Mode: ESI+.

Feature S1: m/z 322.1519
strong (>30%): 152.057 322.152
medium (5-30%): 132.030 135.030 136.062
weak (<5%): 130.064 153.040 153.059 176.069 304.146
Fragments with one fitting formula: 135.030 C5H3N4O+, 130.064 C9H8N+. RT 2.9 min.

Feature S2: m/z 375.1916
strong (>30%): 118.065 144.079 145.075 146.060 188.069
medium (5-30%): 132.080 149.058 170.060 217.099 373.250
Assigned ions: 188.069 C11H10NO2+, 146.060 C9H8NO+, 145.075 C9H9N2+. Ion C20H27N2O5+, likely [M+H]+ of C20H26N2O5; structure open. Class: Carboxylic acids and derivatives. (p = 0.84). RT 3.1 min.
Structure candidates for C20H26N2O5 [M+H]+, most likely first: O=C(O)CCCCCCCC(=O)NC(Cc1c[nH]c2ccccc12)C(=O)O (in silico) (11%) | something else (89%)

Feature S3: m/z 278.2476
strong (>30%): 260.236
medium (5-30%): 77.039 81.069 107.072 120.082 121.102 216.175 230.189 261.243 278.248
Mass differences fit H2O to 260.236. Best ion formula, uncertain: C18H32NO+. RT 4.5 min.

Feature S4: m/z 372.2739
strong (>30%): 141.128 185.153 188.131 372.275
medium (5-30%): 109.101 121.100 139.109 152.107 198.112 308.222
Fragments with one fitting formula: 141.128 C9H17O+, 121.100 C9H13+, 109.101 C8H13+. RT 3.7 min.

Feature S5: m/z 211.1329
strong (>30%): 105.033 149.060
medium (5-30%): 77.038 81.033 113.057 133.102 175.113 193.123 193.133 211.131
Mass differences fit H2O to 193.123. Ion C12H19O3+, likely [M+H]+ of C12H18O3; structure open. (p = 0.80). RT 3.8 min.
Structure candidates for C12H18O3 [M+H]+, most likely first: Jasmonic acid, CCC=CCC1C(=O)CCC1CC(=O)O (10%) | Polisin B, CC1=CCC(C2(C)CCC(=O)O2)CC1O (6%) | something else (84%)

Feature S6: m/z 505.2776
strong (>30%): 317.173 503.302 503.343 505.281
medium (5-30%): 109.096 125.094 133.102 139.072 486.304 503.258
Not annotated. RT 4.4 min.

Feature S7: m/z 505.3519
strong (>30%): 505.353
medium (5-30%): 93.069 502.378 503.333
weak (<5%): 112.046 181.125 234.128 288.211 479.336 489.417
No confident match or formula. RT 7.8 min.

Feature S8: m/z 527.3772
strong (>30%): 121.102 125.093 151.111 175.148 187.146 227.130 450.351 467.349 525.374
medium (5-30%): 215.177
Not annotated. RT 7.6 min.

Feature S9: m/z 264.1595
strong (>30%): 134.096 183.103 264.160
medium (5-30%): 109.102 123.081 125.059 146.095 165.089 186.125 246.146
Ion C15H22NO3+, likely [M+H]+ of C15H21NO3; structure open. (p = 0.82). RT 3.8 min.

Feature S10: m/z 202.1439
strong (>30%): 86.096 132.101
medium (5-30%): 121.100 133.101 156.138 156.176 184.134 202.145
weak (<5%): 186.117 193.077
Mass differences fit CH2O2 to 156.138. Fragment formulas: 132.101 C6H14NO2+, 86.096 C5H12N+. Ion C10H20NO3+, likely [M+H]+ of C10H19NO3; structure open. Class: Carboxylic acids and derivatives. (p = 0.83). RT 3.1 min.
Structure candidates for C10H19NO3 [M+H]+, most likely first: 3-methyl-2-(2-methylpropanoylamino)pentanoic acid, CCC(C)C(NC(=O)C(C)C)C(=O)O (12%) | N-butyryl-isoleucine, CCCC(=O)NC(C(=O)O)C(C)CC (6%) | something else (82%)

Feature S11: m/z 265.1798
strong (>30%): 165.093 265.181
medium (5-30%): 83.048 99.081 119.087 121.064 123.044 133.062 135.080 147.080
Fragments with one fitting formula: 123.044 C7H7O2+. RT 4.9 min.

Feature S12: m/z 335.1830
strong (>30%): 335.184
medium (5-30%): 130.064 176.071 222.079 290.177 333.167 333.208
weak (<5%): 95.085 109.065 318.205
Fragments with one fitting formula: 109.065 C7H9O+, 95.085 C7H11+. RT 3.4 min.

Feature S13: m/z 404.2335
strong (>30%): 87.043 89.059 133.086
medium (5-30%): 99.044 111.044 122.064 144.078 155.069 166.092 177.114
Fragments with one fitting formula: 133.086 C6H13O3+, 111.044 C6H7O2+, 99.044 C5H7O2+, 89.059 C4H9O2+, 87.043 C4H7O2+. Commonly read as 133.086 (polyethylene glycol unit), 89.059 (polyethylene glycol unit), though other structures fit. RT 2.9 min.

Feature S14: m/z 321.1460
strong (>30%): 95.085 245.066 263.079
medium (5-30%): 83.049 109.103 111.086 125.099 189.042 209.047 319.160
Fragments with one fitting formula: 83.049 C5H7O+. RT 4.5 min.

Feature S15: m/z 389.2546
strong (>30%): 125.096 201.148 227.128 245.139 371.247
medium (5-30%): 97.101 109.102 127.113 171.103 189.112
Best ion formula, uncertain: C20H37O7+. This ion alone may not settle the call. (p = 0.54). RT 4.8 min.

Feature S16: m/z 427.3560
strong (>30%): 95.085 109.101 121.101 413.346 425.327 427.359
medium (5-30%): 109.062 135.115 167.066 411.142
Fragments with one fitting formula: 121.101 C9H13+, 109.101 C8H13+, 95.085 C7H11+. RT 7.6 min.

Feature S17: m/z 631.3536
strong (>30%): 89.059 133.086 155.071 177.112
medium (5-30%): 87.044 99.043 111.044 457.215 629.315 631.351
Main product ions: 133.086 C6H13O3+, 89.059 C4H9O2+. Ion C28H55O15+, likely [M+H]+ of C28H54O15; structure open. (p = 0.73). RT 2.9 min.
Structure candidates for C28H54O15 [M+H]+, most likely first: OCCOCCOCCOCCOCCOCCOC1COC2C(OCCOCCOCCOCCOCCO)COC12 (in silico) (5%) | O=C(O)CCCCC(=O)OCCOCCOCCOCCOCCOCCOCCOCCOCCOCCOCCO (4%) | O=C(CCCCC(=O)OCCOCCOCCOCCOCCOCCO)OCCOCCOCCOCCOCCO (in silico) (3%) | something else (88%)

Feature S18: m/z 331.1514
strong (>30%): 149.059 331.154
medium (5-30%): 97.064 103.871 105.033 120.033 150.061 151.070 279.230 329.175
Fragments with one fitting formula: 97.064 C6H9O+. RT 5.2 min.

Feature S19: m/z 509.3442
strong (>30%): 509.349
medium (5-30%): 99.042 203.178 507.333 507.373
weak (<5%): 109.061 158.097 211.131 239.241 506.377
Fragments with one fitting formula: 158.097 C11H12N+. RT 7.3 min.

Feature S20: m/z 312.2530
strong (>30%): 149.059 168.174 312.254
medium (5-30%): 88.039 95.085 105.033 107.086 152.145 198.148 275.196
Best ion formula, uncertain: C18H34NO3+. (p = 0.68). RT 4.1 min.

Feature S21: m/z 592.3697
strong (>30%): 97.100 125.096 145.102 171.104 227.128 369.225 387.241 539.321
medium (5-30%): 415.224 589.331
Fragments: 539.321 C29H47O9+, 369.225 C20H33O6+, 227.128 C12H19O4+, 145.102 C11H13+, 125.096 C8H13O+, 97.100 C7H13+. Best ion formula, uncertain: C29H54NO11+. (p = 0.57). RT 4.4 min.

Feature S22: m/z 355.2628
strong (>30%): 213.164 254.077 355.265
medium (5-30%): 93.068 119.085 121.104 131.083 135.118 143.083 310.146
Unknown. RT 5.2 min.

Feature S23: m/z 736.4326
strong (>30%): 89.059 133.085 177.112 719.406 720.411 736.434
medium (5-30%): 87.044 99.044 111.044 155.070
Best ion formula, uncertain: C32H66NO17+. (p = 0.56). RT 2.9 min.

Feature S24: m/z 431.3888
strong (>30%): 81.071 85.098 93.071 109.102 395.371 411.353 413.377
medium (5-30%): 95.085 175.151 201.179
Mass differences fit H2O to 413.377. The ion is C29H51O2+. Much of the strong signal is not assigned to this ion. RT 7.5 min.

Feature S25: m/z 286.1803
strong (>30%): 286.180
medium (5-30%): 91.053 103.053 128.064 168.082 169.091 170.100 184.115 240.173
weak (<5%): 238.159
Best ion formula, uncertain: C18H24NO2+. RT 5.3 min.

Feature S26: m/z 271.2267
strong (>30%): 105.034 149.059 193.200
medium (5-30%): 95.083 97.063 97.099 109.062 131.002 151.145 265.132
Best ion formula, uncertain: C16H31O3+. Much of the strong signal is not assigned to this ion. RT 4.8 min.

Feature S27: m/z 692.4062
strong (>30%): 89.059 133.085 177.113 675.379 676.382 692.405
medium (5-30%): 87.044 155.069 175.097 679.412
Mass differences fit NH3 to 675.379. Ion C30H62NO16+, likely [M+NH4]+ of C30H58O16; structure open. (p = 0.89). RT 2.9 min.
Structure candidates for C30H58O16 [M+NH4]+, most likely first: OCCOCCOCCOCCOCCOCCOC1COC2C(OCCOCCOCCOCCOCCOCCO)COC12 (in silico) (8%) | O=C(O)CCCCC(=O)OCCOCCOCCOCCOCCOCCOCCOCCOCCOCCOCCOCCO (4%) | O=C(CCCCC(=O)OCCOCCOCCOCCOCCOCCO)OCCOCCOCCOCCOCCOCCO (in silico) (3%) | something else (85%)

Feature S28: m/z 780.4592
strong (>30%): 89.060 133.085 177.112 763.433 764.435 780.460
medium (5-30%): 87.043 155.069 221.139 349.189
Fragments with one fitting formula: 133.085 C6H13O3+, 89.060 C4H9O2+, 87.043 C4H7O2+. Commonly read as 133.085 (polyethylene glycol unit), 89.060 (polyethylene glycol unit), though other structures fit. RT 2.9 min.

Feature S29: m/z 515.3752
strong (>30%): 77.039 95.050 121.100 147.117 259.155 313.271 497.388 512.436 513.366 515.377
Fragments with one fitting formula: 147.117 C11H15+. RT 7.6 min.

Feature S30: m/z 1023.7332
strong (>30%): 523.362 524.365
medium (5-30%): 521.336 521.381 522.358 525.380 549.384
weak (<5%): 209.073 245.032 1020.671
Best ion formula, uncertain: C56H104NaO14+. Much of the strong signal is not assigned to this ion. RT 7.5 min.

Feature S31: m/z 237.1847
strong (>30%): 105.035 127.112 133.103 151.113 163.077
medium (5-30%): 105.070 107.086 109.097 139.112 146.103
Peaks explained: 139.112 C9H15O+, 127.112 C8H15O+, 107.086 C8H11+, 105.070 C8H9+. Best ion formula, uncertain: C15H25O2+. RT 4.1 min.

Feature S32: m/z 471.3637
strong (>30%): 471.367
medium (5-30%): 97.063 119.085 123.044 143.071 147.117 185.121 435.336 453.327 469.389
Fragments with one fitting formula: 147.117 C11H15+, 123.044 C7H7O2+, 119.085 C9H11+. RT 6.6 min.

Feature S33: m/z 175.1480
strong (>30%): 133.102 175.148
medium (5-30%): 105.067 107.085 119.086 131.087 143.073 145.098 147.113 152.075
Mass differences fit C3H6 to 133.102, C4H8 to 119.086, C5H8 to 107.085. Assigned ions: 133.102 C10H13+, 119.086 C9H11+. Best ion formula, uncertain: C13H19+. RT 3.4 min.

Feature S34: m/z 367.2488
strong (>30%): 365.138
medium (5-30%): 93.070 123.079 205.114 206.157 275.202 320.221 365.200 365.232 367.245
No annotation. RT 4.5 min.

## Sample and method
Species: Homo sapiens
Instrument: maXis
Material: stool
Extract: 90% EtOH
Treatment: antibiotic use within <6 months
Clinical group: born by C-section
Title: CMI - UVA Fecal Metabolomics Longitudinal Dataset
Tags: CMI, GNPS, Fecal, Metabolomics
